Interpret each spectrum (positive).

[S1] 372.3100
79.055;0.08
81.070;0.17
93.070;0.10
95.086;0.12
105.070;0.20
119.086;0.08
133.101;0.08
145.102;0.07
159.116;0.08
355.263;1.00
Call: Tentative composition C21H42NO4+. A better scan would help confirm this. Much of the strong signal is not assigned to this ion. tR 336 s.

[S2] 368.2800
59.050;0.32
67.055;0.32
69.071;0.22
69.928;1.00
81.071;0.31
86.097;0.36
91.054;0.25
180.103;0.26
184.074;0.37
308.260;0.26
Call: Precursor loses C2H4O2 to 308.260. Small ions: 91.054 C7H7+, 86.097 C5H12N+, 81.071 C6H9+, 69.071 C5H9+, 67.055 C5H7+, 59.050 C3H7O+. Often a marker: 91.054 (benzyl or tropylium); isomers are possible. tR 336 s.

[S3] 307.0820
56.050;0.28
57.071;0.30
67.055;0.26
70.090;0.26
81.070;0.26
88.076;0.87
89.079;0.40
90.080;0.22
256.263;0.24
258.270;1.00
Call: Tentative composition C16H11N4O3+. The call may need more than this one scan. tR 337 s.

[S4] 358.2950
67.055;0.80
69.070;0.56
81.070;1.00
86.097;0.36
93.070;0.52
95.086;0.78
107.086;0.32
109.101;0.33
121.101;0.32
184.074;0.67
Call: Formula candidates: C20H40NO4+, score 0.63. If C20H40NO4+: peaks explained: 121.101 C9H13+, 109.101 C8H13+, 107.086 C8H11+, 95.086 C7H11+, 93.070 C7H9+, 86.097 C5H12N+, 81.070 C6H9+, 69.070 C5H9+, 67.055 C5H7+. tR 338 s.

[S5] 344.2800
55.019;0.36 (C3H3O+)
67.055;0.49 (C5H7+)
79.055;0.41 (C6H7+)
81.070;0.55 (C6H9+)
91.055;0.43 (C7H7+)
93.070;0.58 (C7H9+)
95.086;0.56 (C7H11+)
107.086;0.42 (C8H11+)
125.096;0.68 (C8H13O+)
153.091;1.00 (C9H13O2+)
Call: Tentative composition C19H38NO4+. Estimated probability 0.84. tR 338 s.

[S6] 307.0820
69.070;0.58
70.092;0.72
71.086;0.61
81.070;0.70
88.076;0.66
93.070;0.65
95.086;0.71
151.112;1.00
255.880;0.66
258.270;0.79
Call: Tentative composition C16H11N4O3+. The call may need more than this one scan. tR 339 s.

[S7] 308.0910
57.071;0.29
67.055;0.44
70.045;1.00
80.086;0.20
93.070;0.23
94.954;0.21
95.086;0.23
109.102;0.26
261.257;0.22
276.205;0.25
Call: Small ions: 109.102 C8H13+, 95.086 C7H11+, 93.070 C7H9+, 67.055 C5H7+, 57.071 C4H9+. tR 339 s.

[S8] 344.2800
67.055;0.39 (C5H7+)
79.055;0.34 (C6H7+)
81.070;0.42 (C6H9+)
93.070;0.38 (C7H9+)
95.086;0.41 (C7H11+)
107.086;0.28 (C8H11+)
121.101;0.39 (C9H13+)
273.184;0.46
291.195;1.00
309.206;0.48
Call: Ion formula C19H38NO4+; adduct and structure open. A better scan would help confirm this. Estimated probability 0.96. tR 340 s.

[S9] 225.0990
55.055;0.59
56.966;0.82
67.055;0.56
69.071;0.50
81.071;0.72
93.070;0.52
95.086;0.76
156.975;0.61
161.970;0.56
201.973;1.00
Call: Small ions: 95.086 C7H11+, 93.070 C7H9+, 81.071 C6H9+, 69.071 C5H9+, 67.055 C5H7+, 55.055 C4H7+. tR 340 s.

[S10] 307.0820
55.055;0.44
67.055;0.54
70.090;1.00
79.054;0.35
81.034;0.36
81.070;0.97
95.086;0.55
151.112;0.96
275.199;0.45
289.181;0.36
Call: Tentative composition C16H11N4O3+. The call may need more than this one scan. tR 340 s.

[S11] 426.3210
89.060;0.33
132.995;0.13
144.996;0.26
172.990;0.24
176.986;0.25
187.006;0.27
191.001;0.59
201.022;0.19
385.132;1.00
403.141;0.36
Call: Ion formula C24H44NO5+; adduct and structure open. A better scan would help confirm this. Much of the strong signal is not assigned to this ion. tR 341 s.

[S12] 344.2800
67.055;0.29 (C5H7+)
79.055;0.24 (C6H7+)
81.070;0.31 (C6H9+)
93.070;0.35 (C7H9+)
95.086;0.31 (C7H11+)
121.101;0.27 (C9H13+)
263.200;0.26 (C17H27O2+ loss of C2H11NO2)
273.184;0.59
291.195;1.00
309.206;0.57
Call: Ion formula C19H38NO4+; adduct and structure open. A better scan would help confirm this. Estimated probability 0.95. tR 341 s.

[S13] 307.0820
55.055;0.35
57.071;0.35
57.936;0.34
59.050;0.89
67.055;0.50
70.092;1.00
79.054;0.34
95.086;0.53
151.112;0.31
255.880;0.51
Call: Small ions: 95.086 C7H11+, 79.054 C6H7+, 67.055 C5H7+, 59.050 C3H7O+, 57.071 C4H9+, 55.055 C4H7+. tR 342 s.

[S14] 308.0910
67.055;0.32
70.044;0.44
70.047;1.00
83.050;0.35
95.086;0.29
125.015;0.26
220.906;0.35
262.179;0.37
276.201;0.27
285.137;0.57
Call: Small ions: 95.086 C7H11+, 67.055 C5H7+. tR 342 s.

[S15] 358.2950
55.055;0.18 (C4H7+)
67.055;0.30 (C5H7+)
79.055;0.21 (C6H7+)
81.070;0.47 (C6H9+)
93.070;0.56 (C7H9+)
95.086;0.60 (C7H11+)
144.065;0.27 (C6H10NO3+)
158.060;0.20
342.197;1.00
343.204;0.19
Call: Ion formula C20H40NO4+; adduct and structure open. A better scan would help confirm this. Estimated probability 0.91. tR 342 s.

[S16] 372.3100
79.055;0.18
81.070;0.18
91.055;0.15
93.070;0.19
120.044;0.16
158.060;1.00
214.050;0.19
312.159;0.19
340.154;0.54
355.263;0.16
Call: Ion formula C21H42NO4+; adduct and structure open. A better scan would help confirm this. tR 342 s.

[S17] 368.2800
55.055;0.09 (C4H7+)
57.071;0.23 (C4H9+)
59.050;1.00 (C3H7O+)
103.076;0.14 (C5H11O2+)
115.112;0.13 (C7H15O+)
159.138;0.14 (C9H19O2+)
173.154;0.10 (C10H21O2+)
308.257;0.06 (C19H34NO2+ loss of C2H4O2)
327.111;0.10
351.272;0.13
Call: Tentative composition C21H38NO4+. Estimated probability 0.87. tR 343 s.

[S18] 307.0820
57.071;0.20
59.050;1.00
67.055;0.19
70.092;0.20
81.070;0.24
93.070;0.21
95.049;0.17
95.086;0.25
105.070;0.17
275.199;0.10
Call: Tentative composition C16H11N4O3+. The call may need more than this one scan. tR 344 s.

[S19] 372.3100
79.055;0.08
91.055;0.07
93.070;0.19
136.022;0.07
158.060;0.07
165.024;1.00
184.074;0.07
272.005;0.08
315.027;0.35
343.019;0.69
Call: Ion formula C21H42NO4+; adduct and structure open. A better scan would help confirm this. Much of the strong signal is not assigned to this ion. tR 344 s.

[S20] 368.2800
57.071;0.20 (C4H9+)
59.050;1.00 (C3H7O+)
67.055;0.06 (C5H7+)
81.070;0.15 (C6H9+)
93.070;0.06 (C7H9+)
173.154;0.15 (C10H21O2+)
184.073;0.06
299.114;0.06
308.257;0.14 (C19H34NO2+ loss of C2H4O2)
351.273;0.07
Call: Tentative composition C21H38NO4+. Estimated probability 0.87. tR 344 s.

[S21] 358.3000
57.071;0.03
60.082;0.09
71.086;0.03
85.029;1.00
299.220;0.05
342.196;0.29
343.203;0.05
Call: Small ions: 85.029 C4H5O2+, 60.082 C3H10N+. Often a marker: 85.029 (the acylcarnitine marker); isomers are possible. tR 344 s.

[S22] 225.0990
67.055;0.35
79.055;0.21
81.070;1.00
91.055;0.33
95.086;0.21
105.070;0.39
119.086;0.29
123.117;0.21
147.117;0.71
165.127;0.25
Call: Small ions: 119.086 C9H11+, 105.070 C8H9+, 95.086 C7H11+, 91.055 C7H7+, 81.070 C6H9+, 79.055 C6H7+, 67.055 C5H7+. Often a marker: 91.055 (benzyl or tropylium); isomers are possible. tR 345 s.

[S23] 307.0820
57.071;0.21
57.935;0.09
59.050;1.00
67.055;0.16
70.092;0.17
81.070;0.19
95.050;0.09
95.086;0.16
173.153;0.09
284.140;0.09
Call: Tentative composition C16H11N4O3+. The call may need more than this one scan. tR 345 s.

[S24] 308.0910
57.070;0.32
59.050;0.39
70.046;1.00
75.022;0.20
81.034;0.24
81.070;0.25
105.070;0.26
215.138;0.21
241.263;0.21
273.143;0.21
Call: Small ions: 105.070 C8H9+, 81.070 C6H9+, 59.050 C3H7O+, 57.070 C4H9+. tR 345 s.

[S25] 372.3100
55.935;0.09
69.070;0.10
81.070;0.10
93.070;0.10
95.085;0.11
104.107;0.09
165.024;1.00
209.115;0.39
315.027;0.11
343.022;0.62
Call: Ion formula C21H42NO4+; adduct and structure open. A better scan would help confirm this. tR 346 s.

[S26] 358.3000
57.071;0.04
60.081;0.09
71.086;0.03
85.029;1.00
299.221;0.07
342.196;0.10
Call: Small ions: 85.029 C4H5O2+, 60.081 C3H10N+. Often a marker: 85.029 (the acylcarnitine marker); isomers are possible. tR 346 s.

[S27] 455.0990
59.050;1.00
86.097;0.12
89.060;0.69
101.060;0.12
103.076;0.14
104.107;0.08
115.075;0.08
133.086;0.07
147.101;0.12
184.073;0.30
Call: Small ions: 104.107 C5H14NO+, 89.060 C4H9O2+, 86.097 C5H12N+, 59.050 C3H7O+. Often a marker: 89.060 (polyethylene glycol unit); isomers are possible. tR 347 s.

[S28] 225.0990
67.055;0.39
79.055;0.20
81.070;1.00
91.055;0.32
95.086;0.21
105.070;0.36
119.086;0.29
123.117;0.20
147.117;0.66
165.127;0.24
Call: Small ions: 119.086 C9H11+, 105.070 C8H9+, 95.086 C7H11+, 91.055 C7H7+, 81.070 C6H9+, 79.055 C6H7+, 67.055 C5H7+. Often a marker: 91.055 (benzyl or tropylium); isomers are possible. tR 347 s.

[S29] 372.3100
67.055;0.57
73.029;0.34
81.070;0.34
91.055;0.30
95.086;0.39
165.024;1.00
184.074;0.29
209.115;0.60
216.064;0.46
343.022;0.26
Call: Ion formula C21H42NO4+; adduct and structure open. A better scan would help confirm this. tR 347 s.

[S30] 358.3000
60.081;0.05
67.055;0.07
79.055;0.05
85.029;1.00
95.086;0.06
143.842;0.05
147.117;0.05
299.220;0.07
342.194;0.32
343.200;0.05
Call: Small ions: 95.086 C7H11+, 85.029 C4H5O2+, 79.055 C6H7+, 67.055 C5H7+, 60.081 C3H10N+. Often a marker: 85.029 (the acylcarnitine marker); isomers are possible. tR 347 s.

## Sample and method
Organism or sample type: Papio
Acquired on: Q Exactive
Preparation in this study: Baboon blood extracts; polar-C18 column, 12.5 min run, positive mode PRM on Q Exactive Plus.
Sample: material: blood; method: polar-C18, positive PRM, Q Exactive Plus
Dataset: Massive UTEP BB Pos PRM 04192019
